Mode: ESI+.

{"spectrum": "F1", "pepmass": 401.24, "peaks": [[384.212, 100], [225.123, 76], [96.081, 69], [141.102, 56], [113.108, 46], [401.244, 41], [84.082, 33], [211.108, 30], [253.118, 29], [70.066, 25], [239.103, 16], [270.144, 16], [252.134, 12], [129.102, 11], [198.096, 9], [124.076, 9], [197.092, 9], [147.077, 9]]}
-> By mass alone: 113.108 C6H13N2+, 96.081 C6H10N+, 84.082 C5H10N+, 70.066 C4H8N+. Commonly read as 84.082 (lysine or pipecolate immonium), 70.066 (proline immonium), though other structures fit. Elutes at 3.5 min.

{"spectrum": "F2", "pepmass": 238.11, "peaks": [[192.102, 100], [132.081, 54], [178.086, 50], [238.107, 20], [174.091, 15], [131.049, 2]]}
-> No confident match or formula. Elutes at 3.5 min.

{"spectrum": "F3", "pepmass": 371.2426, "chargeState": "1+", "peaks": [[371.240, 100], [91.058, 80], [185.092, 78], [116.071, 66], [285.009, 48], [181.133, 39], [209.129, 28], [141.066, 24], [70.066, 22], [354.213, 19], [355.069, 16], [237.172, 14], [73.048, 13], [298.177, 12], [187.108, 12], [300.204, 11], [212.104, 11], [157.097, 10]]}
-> By mass alone: 116.071 C5H10NO2+, 70.066 C4H8N+. Commonly read as 70.066 (proline immonium), though other structures fit. Elutes at 3.5 min.

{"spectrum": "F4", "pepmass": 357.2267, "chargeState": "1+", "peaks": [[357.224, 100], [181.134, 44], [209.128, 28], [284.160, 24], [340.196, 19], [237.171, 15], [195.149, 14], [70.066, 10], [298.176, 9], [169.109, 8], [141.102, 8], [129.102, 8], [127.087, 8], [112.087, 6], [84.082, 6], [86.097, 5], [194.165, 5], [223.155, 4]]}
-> By mass alone: 86.097 C5H12N+, 84.082 C5H10N+, 70.066 C4H8N+. Commonly read as 70.066 (proline immonium), though other structures fit. Elutes at 3.6 min.

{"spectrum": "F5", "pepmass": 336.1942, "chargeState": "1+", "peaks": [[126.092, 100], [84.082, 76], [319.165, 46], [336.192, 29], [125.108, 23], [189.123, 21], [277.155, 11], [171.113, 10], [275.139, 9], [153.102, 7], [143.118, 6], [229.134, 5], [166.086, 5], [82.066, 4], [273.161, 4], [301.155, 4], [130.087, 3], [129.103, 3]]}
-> By mass alone: 84.082 C5H10N+. Commonly read as 84.082 (lysine or pipecolate immonium), though other structures fit. Elutes at 3.6 min.

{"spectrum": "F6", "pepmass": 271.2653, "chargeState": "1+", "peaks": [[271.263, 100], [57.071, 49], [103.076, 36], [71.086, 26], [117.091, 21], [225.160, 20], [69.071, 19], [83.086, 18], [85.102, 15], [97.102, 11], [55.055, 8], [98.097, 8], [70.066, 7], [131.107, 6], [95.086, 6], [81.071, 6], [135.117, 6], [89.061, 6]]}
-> By mass alone: 97.102 C7H13+, 89.061 C4H9O2+, 85.102 C6H13+, 83.086 C6H11+, 71.086 C5H11+, 70.066 C4H8N+, 69.071 C5H9+, 57.071 C4H9+, 55.055 C4H7+. Elutes at 3.6 min.

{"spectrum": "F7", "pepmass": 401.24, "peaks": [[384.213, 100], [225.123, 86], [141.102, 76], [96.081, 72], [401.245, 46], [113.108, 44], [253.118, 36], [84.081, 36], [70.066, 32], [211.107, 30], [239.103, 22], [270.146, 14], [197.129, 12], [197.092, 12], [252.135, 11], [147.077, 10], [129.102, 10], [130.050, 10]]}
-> By mass alone: 130.050 C5H8NO3+, 113.108 C6H13N2+, 96.081 C6H10N+, 84.081 C5H10N+, 70.066 C4H8N+. Commonly read as 84.081 (lysine or pipecolate immonium), 70.066 (proline immonium), though other structures fit. Elutes at 3.6 min.

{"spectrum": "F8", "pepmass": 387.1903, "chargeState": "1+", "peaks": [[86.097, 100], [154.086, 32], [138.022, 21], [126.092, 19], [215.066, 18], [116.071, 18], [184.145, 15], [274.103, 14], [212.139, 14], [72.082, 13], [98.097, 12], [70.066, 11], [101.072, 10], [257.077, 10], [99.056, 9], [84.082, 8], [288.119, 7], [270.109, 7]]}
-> By mass alone: 116.071 C5H10NO2+, 101.072 C4H9N2O+, 99.056 C4H7N2O+, 98.097 C6H12N+, 86.097 C5H12N+, 84.082 C5H10N+, 72.082 C4H10N+, 70.066 C4H8N+. Commonly read as 86.097 (leucine or isoleucine immonium), though other structures fit. Elutes at 3.6 min.

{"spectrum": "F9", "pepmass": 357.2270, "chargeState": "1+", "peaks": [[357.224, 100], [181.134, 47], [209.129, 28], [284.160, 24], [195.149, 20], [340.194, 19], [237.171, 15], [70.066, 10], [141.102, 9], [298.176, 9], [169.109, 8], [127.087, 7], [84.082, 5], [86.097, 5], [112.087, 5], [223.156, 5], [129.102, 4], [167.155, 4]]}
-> By mass alone: 86.097 C5H12N+, 84.082 C5H10N+, 70.066 C4H8N+. Commonly read as 70.066 (proline immonium), though other structures fit. Elutes at 3.6 min.

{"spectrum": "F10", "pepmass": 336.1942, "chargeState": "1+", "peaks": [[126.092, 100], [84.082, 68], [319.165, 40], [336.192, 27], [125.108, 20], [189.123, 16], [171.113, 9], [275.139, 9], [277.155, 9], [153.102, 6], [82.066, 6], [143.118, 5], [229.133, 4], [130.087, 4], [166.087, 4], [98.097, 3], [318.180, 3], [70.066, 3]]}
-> By mass alone: 84.082 C5H10N+, 82.066 C5H8N+. Commonly read as 84.082 (lysine or pipecolate immonium), though other structures fit. Elutes at 3.6 min.

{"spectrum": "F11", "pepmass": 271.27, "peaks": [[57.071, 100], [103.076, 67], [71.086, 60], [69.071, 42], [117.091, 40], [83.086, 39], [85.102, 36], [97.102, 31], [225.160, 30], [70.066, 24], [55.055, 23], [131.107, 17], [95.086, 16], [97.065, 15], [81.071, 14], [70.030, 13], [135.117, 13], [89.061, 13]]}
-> By mass alone: 71.086 C5H11+, 70.066 C4H8N+, 70.030 C3H4NO+, 69.071 C5H9+, 57.071 C4H9+, 55.055 C4H7+. Commonly read as 70.066 (proline immonium), though other structures fit. Elutes at 3.6 min.

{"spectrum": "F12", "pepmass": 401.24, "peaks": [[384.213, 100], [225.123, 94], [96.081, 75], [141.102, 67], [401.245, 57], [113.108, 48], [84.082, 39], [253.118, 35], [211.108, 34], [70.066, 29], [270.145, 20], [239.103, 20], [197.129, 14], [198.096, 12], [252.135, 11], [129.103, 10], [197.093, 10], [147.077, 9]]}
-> By mass alone: 113.108 C6H13N2+, 96.081 C6H10N+, 84.082 C5H10N+, 70.066 C4H8N+. Commonly read as 84.082 (lysine or pipecolate immonium), 70.066 (proline immonium), though other structures fit. Elutes at 3.6 min.

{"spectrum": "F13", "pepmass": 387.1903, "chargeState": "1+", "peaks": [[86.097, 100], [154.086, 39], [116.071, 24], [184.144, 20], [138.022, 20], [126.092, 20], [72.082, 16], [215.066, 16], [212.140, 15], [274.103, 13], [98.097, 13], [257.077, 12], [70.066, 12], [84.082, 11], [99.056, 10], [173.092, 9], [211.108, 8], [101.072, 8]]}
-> By mass alone: 116.071 C5H10NO2+, 101.072 C4H9N2O+, 99.056 C4H7N2O+, 98.097 C6H12N+, 86.097 C5H12N+, 84.082 C5H10N+, 72.082 C4H10N+, 70.066 C4H8N+. Commonly read as 86.097 (leucine or isoleucine immonium), though other structures fit. Elutes at 3.6 min.

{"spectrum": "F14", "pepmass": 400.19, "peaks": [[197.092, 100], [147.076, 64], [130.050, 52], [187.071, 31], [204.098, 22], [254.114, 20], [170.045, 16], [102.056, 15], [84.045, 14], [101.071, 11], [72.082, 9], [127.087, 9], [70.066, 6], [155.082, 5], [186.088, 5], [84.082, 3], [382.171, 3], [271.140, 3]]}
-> By mass alone: 102.056 C4H8NO2+, 101.071 C4H9N2O+, 84.045 C4H6NO+, 72.082 C4H10N+, 70.066 C4H8N+. Elutes at 3.6 min.

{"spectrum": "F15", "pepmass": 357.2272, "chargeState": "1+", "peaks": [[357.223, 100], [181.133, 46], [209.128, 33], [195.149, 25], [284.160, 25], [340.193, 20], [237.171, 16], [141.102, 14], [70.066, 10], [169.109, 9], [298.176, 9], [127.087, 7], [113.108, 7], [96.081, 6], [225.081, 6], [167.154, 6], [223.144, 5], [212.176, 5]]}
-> By mass alone: 113.108 C6H13N2+, 96.081 C6H10N+, 70.066 C4H8N+. Commonly read as 70.066 (proline immonium), though other structures fit. Elutes at 3.6 min.

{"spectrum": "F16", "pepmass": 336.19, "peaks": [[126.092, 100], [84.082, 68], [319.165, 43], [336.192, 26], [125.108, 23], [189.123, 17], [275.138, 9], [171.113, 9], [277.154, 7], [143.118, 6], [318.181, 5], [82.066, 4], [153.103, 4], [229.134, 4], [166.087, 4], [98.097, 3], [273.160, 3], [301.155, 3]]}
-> By mass alone: 84.082 C5H10N+. Commonly read as 84.082 (lysine or pipecolate immonium), though other structures fit. Elutes at 3.6 min.

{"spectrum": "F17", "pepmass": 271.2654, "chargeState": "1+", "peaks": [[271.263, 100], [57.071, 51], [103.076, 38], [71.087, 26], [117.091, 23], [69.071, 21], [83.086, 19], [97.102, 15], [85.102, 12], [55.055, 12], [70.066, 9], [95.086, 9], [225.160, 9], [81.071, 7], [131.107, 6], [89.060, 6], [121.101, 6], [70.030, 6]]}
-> By mass alone: 97.102 C7H13+, 89.060 C4H9O2+, 85.102 C6H13+, 83.086 C6H11+, 71.087 C5H11+, 70.066 C4H8N+, 70.030 C3H4NO+, 69.071 C5H9+, 57.071 C4H9+, 55.055 C4H7+. Commonly read as 70.066 (proline immonium), though other structures fit. Elutes at 3.6 min.

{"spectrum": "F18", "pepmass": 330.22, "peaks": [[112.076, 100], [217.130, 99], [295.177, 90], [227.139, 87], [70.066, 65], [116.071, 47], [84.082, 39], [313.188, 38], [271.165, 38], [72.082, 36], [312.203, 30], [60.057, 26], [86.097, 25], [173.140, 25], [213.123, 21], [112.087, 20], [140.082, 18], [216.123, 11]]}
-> By mass alone: 116.071 C5H10NO2+, 86.097 C5H12N+, 84.082 C5H10N+, 72.082 C4H10N+, 70.066 C4H8N+. Commonly read as 86.097 (leucine or isoleucine immonium), 84.082 (lysine or pipecolate immonium), 70.066 (proline immonium), though other structures fit. Elutes at 3.6 min.

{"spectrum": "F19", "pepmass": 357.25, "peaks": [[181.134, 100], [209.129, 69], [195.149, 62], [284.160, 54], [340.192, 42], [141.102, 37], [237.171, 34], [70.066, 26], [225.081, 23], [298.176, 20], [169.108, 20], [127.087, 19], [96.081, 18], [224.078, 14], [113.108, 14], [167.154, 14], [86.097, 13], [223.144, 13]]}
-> By mass alone: 113.108 C6H13N2+, 96.081 C6H10N+, 86.097 C5H12N+, 70.066 C4H8N+. Commonly read as 70.066 (proline immonium), though other structures fit. Elutes at 3.6 min.

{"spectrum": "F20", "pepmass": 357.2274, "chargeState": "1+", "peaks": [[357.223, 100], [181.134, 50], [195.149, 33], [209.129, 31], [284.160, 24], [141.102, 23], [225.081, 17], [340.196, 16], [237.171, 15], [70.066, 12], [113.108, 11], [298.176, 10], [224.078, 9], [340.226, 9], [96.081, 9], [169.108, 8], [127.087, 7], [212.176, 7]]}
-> By mass alone: 113.108 C6H13N2+, 96.081 C6H10N+, 70.066 C4H8N+. Commonly read as 70.066 (proline immonium), though other structures fit. Elutes at 3.6 min.

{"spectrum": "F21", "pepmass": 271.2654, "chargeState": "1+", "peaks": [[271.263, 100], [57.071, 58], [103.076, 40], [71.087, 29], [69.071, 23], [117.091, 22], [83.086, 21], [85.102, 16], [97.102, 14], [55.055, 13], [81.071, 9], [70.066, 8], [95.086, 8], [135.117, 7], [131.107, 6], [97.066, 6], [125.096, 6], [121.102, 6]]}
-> By mass alone: 97.102 C7H13+, 85.102 C6H13+, 83.086 C6H11+, 71.087 C5H11+, 70.066 C4H8N+, 69.071 C5H9+, 57.071 C4H9+, 55.055 C4H7+. Elutes at 3.6 min.

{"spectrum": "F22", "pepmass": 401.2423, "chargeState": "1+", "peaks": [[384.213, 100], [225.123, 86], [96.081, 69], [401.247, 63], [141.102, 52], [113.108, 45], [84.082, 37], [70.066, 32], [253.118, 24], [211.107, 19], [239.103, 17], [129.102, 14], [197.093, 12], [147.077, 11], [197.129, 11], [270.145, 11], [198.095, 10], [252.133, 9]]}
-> By mass alone: 113.108 C6H13N2+, 96.081 C6H10N+, 84.082 C5H10N+, 70.066 C4H8N+. Commonly read as 84.082 (lysine or pipecolate immonium), 70.066 (proline immonium), though other structures fit. Elutes at 3.6 min.

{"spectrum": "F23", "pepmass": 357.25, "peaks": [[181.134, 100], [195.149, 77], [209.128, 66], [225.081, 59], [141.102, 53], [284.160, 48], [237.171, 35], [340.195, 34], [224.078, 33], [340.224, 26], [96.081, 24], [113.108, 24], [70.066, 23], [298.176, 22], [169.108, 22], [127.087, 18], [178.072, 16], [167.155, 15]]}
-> By mass alone: 113.108 C6H13N2+, 96.081 C6H10N+, 70.066 C4H8N+. Commonly read as 70.066 (proline immonium), though other structures fit. Elutes at 3.6 min.

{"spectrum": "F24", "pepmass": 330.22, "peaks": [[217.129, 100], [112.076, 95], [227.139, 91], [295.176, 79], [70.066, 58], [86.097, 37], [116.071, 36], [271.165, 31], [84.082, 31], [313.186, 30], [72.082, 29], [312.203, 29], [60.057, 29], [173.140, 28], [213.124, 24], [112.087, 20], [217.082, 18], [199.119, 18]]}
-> By mass alone: 116.071 C5H10NO2+, 86.097 C5H12N+, 84.082 C5H10N+, 72.082 C4H10N+, 70.066 C4H8N+. Commonly read as 86.097 (leucine or isoleucine immonium), 84.082 (lysine or pipecolate immonium), 70.066 (proline immonium), though other structures fit. Elutes at 3.6 min.

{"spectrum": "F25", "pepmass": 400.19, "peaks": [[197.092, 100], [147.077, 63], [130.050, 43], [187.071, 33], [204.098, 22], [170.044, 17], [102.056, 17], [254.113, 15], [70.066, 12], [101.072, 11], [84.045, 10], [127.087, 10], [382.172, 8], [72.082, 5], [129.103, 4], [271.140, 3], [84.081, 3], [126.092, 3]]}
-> By mass alone: 102.056 C4H8NO2+, 101.072 C4H9N2O+, 84.045 C4H6NO+, 72.082 C4H10N+, 70.066 C4H8N+. Elutes at 3.6 min.

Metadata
Sample origin: Streptomyces coelicolor
MS platform: Diones UltiMate 3000
Preparation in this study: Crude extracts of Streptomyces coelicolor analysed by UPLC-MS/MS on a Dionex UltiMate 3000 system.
Dataset: Streptomyces data August 2019
